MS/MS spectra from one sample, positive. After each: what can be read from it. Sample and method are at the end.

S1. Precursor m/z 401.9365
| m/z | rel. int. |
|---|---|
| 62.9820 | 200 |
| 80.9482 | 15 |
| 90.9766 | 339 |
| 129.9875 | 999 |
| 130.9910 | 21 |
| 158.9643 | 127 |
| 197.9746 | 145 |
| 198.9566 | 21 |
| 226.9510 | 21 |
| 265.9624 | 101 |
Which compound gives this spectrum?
Likely inorganic or metal-containing ion. Eluted at 537 s.

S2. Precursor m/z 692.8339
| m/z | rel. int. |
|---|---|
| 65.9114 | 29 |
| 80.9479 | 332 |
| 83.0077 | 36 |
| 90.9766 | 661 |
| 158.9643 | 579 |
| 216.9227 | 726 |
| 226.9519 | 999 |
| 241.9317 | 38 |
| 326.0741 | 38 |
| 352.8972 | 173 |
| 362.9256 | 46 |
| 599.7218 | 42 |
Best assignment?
Likely inorganic or metal-containing ion. Eluted at 544 s.

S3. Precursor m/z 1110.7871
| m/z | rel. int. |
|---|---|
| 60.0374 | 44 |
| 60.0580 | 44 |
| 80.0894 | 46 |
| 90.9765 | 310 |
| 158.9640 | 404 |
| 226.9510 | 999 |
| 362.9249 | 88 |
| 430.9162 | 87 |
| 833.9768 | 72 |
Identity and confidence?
Likely salt cluster ion: C16H12O28F6Na15+. Eluted at 547 s.

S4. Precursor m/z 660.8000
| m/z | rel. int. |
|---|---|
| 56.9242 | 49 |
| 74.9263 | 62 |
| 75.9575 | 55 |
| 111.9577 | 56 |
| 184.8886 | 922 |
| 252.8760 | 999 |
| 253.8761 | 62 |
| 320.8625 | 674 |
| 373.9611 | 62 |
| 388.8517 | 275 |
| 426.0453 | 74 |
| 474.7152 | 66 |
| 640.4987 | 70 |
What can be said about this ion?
Likely inorganic or metal-containing ion. Eluted at 545 s.

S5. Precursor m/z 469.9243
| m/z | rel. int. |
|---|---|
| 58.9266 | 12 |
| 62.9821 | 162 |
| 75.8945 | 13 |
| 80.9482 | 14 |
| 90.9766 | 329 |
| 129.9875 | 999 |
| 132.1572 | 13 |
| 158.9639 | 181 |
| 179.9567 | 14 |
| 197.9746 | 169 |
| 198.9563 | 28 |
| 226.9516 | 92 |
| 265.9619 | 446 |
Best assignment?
Likely inorganic or metal-containing ion. Eluted at 541 s.

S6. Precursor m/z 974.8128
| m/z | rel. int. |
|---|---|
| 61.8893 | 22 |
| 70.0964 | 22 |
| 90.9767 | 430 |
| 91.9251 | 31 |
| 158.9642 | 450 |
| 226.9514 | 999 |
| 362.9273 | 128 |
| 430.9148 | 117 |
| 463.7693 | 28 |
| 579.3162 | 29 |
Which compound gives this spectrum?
Likely salt cluster ion: C14H10O24F6Na13+. Eluted at 547 s.

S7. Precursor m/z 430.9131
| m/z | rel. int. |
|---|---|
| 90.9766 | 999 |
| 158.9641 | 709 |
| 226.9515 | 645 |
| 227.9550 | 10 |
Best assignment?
Likely salt cluster ion: C6H6O12Na7+. Eluted at 538 s.

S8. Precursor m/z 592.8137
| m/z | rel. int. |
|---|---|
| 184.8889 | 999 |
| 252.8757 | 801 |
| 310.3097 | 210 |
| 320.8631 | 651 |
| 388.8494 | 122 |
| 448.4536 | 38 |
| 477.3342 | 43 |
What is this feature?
Likely inorganic or metal-containing ion. Eluted at 542 s.

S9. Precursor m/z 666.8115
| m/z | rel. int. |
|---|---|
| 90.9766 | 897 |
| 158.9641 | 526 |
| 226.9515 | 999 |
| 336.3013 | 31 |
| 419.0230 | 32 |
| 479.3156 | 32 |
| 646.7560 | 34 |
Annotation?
Likely inorganic or metal-containing ion. Eluted at 542 s.

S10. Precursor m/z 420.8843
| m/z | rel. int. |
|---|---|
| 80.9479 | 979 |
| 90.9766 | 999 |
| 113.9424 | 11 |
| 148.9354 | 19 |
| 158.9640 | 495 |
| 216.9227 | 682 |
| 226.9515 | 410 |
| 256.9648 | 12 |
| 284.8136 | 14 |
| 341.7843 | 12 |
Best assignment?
Likely inorganic or metal-containing ion. Eluted at 542 s.

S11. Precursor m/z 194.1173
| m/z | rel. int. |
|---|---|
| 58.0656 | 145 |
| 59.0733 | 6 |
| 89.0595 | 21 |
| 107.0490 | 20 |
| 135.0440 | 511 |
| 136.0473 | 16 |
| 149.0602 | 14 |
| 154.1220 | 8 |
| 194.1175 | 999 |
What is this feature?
Mass differences fit C3H9N to 135.0440. [M]+ of C11H16NO2; best candidate, uncertain: (4-carboxyphenyl)methyl-trimethylazanium, C[N+](C)(C)Cc1ccc(C(=O)O)cc1. Eluted at 540 s.
Ranked candidates for C11H16NO2 [M]+: 0.58 (4-carboxyphenyl)methyl-trimethylazanium, C[N+](C)(C)Cc1ccc(C(=O)O)cc1; 0.06 (3-carboxyphenyl)methyl-trimethylazanium, C[N+](C)(C)Cc1cccc(C(=O)O)c1; 0.36 none of these

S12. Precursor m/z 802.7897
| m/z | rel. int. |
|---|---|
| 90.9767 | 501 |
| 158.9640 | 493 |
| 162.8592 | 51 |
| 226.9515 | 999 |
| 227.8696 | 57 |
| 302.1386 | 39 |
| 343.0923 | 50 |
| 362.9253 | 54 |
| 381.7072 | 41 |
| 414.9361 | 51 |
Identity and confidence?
Likely salt cluster ion: C9H13O20Cl2Na11K+. Eluted at 546 s.

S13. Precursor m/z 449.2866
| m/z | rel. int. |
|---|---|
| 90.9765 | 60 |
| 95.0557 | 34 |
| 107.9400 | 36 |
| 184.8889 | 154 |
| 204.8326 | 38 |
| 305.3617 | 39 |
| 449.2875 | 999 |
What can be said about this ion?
The ion is C24H42NaO6+. This ion alone may not settle the call. Eluted at 545 s.

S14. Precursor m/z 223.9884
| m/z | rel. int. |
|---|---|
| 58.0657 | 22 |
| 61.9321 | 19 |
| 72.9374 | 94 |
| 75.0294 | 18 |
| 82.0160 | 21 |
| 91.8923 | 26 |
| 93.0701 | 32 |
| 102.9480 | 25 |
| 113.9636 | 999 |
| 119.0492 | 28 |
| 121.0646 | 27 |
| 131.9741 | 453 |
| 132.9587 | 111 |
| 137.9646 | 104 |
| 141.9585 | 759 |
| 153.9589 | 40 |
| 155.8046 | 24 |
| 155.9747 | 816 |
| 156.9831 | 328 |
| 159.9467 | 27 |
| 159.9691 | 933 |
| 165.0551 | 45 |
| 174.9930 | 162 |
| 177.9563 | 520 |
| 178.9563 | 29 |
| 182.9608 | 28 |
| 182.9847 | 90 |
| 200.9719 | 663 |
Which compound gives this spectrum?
Likely inorganic or metal-containing ion. Eluted at 534 s.

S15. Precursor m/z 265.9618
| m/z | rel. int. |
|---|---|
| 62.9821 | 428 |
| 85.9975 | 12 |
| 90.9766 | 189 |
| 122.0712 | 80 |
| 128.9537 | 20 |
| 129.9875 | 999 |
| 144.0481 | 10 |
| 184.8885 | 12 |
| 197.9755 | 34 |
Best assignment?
Likely inorganic or metal-containing ion. Eluted at 540 s.

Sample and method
Source: Homo sapiens
Instrument: Q Exactive
Treatment: stored dry (no buffer)
Method: C18 RP UHPLC positive, Q Exactive
Material: stool
Project: Neurogerm Core buffer-stored samples.
Tags: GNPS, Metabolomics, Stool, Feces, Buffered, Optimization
